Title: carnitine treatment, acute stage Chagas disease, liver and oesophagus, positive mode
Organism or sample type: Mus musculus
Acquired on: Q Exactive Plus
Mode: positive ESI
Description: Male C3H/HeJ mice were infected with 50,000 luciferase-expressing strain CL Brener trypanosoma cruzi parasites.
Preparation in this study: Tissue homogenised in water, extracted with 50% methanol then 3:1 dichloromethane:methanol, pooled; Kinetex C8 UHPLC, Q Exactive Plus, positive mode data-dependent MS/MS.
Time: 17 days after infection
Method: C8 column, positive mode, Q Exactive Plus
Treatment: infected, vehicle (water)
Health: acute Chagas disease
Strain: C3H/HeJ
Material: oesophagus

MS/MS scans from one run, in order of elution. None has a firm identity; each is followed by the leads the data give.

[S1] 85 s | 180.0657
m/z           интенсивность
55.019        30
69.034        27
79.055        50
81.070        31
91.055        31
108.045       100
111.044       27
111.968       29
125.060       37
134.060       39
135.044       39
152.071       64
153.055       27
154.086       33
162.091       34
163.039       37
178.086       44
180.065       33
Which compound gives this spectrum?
Tentative composition C9H10NO3+.
Peaks: 180.065 C9H10NO3+ (precursor); 163.039 C9H7O3+ (loss of NH3); 153.055 C8H9O3+ (loss of HCN); 152.071 C8H10NO2+ (loss of CO); 135.044 C8H7O2+ (loss of CH3NO); 134.060 C8H8NO+ (loss of CH2O2); 125.060 C7H9O2+ (loss of C2HNO); 111.044 C6H7O2+ (loss of C3H3NO); 108.045 C6H6NO+ (loss of C3H4O2); 91.055 C7H7+ (loss of C2H3NO3); 81.070 C6H9+ (loss of C3HNO3); 79.055 C6H7+; 69.034 C4H5O+; 55.019 C3H3O+

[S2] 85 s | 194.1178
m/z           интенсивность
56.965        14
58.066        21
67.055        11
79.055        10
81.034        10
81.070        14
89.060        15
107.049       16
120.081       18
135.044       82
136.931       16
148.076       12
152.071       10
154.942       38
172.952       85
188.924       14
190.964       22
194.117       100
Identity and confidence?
Ion C11H16NO2+, likely [M+H]+ of C11H15NO2; structure open.
Peaks: 194.117 C11H16NO2+ (precursor); 152.071 C8H10NO2+ (loss of C3H6); 148.076 C9H10NO+ (loss of C2H6O); 135.044 C8H7O2+ (loss of C3H9N); 120.081 C8H10N+ (loss of C3H6O2); 107.049 C7H7O+ (loss of C4H9NO); 81.070 C6H9+; 81.034 C5H5O+; 79.055 C6H7+; 67.055 C5H7+; 58.066 C3H8N+

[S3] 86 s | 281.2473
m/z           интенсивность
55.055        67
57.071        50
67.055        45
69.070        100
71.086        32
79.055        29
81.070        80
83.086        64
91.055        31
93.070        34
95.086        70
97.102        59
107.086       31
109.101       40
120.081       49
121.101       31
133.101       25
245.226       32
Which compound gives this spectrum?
Losses from the precursor: 2 H2O to 245.226. Fragments with one fitting formula: 121.101 C9H13+, 109.101 C8H13+, 107.086 C8H11+, 97.102 C7H13+, 95.086 C7H11+, 93.070 C7H9+, 83.086 C6H11+, 81.070 C6H9+, 79.055 C6H7+, 71.086 C5H11+, 69.070 C5H9+, 67.055 C5H7+, 57.071 C4H9+, 55.055 C4H7+.

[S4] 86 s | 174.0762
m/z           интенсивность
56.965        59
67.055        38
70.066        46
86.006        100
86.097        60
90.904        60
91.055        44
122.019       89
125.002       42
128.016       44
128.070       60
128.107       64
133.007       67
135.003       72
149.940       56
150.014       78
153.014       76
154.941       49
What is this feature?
Tentative composition C7H12NO4+. This scan alone may not settle the call. Much of the strong signal is not assigned to this ion.

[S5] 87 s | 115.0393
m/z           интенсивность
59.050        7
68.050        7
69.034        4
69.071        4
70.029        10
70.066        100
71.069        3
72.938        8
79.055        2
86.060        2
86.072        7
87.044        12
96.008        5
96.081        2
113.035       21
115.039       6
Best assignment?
Losses from the precursor: CO to 87.044. Fragments with one fitting formula: 87.044 C4H7O2+, 70.029 C3H4NO+, 59.050 C3H7O+.

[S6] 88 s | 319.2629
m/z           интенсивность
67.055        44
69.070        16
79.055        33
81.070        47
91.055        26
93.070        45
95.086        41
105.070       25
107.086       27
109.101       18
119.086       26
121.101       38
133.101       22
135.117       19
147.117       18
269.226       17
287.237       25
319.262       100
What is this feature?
Losses from the precursor: CH4O to 287.237. Fragments with one fitting formula: 147.117 C11H15+, 135.117 C10H15+, 133.101 C10H13+, 121.101 C9H13+, 119.086 C9H11+, 109.101 C8H13+, 107.086 C8H11+, 105.070 C8H9+, 95.086 C7H11+, 93.070 C7H9+, 91.055 C7H7+, 81.070 C6H9+, 79.055 C6H7+, 69.070 C5H9+, 67.055 C5H7+. Possible markers: 91.055 (benzyl or tropylium).

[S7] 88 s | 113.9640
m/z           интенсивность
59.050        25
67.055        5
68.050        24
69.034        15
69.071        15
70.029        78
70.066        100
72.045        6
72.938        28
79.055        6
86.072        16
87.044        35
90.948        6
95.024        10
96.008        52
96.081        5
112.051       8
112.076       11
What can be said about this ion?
Likely iron adduct ion: FeC2H4NO+. This scan alone may not settle the call.

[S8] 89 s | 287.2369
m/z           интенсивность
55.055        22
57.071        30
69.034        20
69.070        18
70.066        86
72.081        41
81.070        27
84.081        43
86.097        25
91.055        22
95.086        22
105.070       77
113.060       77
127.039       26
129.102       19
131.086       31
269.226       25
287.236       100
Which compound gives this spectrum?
Fragments with one fitting formula: 131.086 C10H11+, 105.070 C8H9+, 95.086 C7H11+, 91.055 C7H7+, 86.097 C5H12N+, 84.081 C5H10N+, 81.070 C6H9+, 72.081 C4H10N+, 70.066 C4H8N+, 69.070 C5H9+, 69.034 C4H5O+, 57.071 C4H9+, 55.055 C4H7+. Possible markers: 91.055 (benzyl or tropylium), 86.097 (leucine or isoleucine immonium), 84.081 (lysine or pipecolate immonium).
